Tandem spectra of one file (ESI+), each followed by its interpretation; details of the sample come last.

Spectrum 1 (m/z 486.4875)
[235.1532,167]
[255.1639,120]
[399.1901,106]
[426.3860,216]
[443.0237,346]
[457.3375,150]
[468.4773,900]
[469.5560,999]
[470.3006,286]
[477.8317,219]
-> Ion formula probably C30H64NO3+. Observed at 3684 s.

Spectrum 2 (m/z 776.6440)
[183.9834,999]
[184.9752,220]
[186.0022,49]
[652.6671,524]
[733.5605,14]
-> Ion formula probably C44H89NO7P+. The selected precursor is its M+2 isotope peak. Observed at 3686 s.

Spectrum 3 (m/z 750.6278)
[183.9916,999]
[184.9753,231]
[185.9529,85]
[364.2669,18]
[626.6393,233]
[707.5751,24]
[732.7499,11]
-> Ion formula probably C42H87NO7P+. The selected precursor is its M+2 isotope peak. Observed at 3687 s.

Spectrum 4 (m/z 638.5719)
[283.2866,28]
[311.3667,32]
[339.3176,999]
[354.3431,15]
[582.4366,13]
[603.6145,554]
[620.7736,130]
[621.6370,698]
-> Ion formula probably C39H76NO5+. A better scan would help confirm this. Some main peaks are unassigned, so the spectrum may be mixed. Observed at 3692 s.

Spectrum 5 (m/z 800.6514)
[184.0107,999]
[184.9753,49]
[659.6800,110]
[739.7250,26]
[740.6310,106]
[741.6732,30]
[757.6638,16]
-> Ion formula probably C46H91NO7P+. A better scan would help confirm this. Some main peaks are unassigned, so the spectrum may be mixed. Observed at 3693 s.

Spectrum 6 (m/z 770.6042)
[124.9998,32]
[146.9819,604] C2H5NaO4P+
[164.0082,20]
[184.0735,999]
[239.2368,21]
[565.5558,454] C37H73O3+
[587.5380,141]
[607.5676,25]
[711.5297,554] C39H77NaO7P+
[770.6055,51] C42H86NNaO7P+ (precursor)
-> Ion formula probably C42H86NNaO7P+. Confidence 0.81. Observed at 3694 s.

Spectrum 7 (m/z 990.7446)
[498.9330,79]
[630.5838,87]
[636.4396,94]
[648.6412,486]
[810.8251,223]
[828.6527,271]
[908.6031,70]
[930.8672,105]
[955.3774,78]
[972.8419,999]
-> Ion formula probably C54H104NO14+. Another ion of the same compound would help confirm this. Observed at 3698 s.

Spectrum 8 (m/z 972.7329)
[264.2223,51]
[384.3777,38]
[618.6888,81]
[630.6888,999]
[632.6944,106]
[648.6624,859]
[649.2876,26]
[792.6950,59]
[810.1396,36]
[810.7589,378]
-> Ion formula C54H102NO13+; adduct and structure open. A better scan would help confirm this. Observed at 3702 s.

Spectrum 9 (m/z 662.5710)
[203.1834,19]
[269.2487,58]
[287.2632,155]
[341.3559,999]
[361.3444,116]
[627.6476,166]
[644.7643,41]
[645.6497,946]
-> Ion formula C41H76NO5+; adduct and structure open. A better scan would help confirm this. Some main peaks are unassigned, so the spectrum may be mixed. Observed at 3708 s.

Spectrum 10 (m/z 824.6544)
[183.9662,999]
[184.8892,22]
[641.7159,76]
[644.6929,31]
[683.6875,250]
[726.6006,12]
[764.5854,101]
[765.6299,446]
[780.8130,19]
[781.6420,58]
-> Ion formula probably C48H91NO7P+. A better scan would help confirm this. Some main peaks are unassigned, so the spectrum may be mixed. Observed at 3711 s.

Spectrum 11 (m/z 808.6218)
[93.0695,93] C7H9+
[95.0852,129] C7H11+
[109.1010,83] C8H13+
[119.0855,82] C9H11+
[121.1011,96] C9H13+
[146.9818,237]
[184.0733,999] C5H15NO4P+
[262.2531,227] C18H32N+
[264.2682,85] C18H34N+
[356.2942,163] C24H38NO+
-> Ion formula probably C47H87NO7P+. Confidence 0.51. Observed at 3716 s.

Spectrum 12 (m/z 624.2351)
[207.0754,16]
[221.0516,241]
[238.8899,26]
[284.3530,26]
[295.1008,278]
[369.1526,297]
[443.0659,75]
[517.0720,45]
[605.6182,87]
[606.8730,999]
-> Reads as siloxane background ion. A better scan would help confirm this. Confidence 0.93. Observed at 3723 s.

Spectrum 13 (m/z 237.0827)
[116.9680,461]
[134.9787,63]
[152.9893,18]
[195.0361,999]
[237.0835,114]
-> Reads as calcium adduct ion (CaC8H21O3S+). Confidence 0.93. Observed at 3723 s.

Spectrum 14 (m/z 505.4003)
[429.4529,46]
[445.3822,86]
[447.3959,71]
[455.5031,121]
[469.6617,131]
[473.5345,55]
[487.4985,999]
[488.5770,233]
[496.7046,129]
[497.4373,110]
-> Ion formula probably C30H53N2O4+. A better scan would help confirm this. Observed at 3727 s.

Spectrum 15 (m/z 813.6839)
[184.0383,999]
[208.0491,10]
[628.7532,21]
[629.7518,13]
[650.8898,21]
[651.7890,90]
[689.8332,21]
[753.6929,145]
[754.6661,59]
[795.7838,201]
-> Ion formula probably C47H94N2O6P+. A better scan would help confirm this. Observed at 3729 s.

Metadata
Sample origin: Homo sapiens
Instrument: LTQ Orbitrap Velos
Sample: treatment: MERS-CoV expressing RFP infection; time: 3 hours; material: Calu-3 2B4 cells; method: lipidomics, positive mode
Dataset: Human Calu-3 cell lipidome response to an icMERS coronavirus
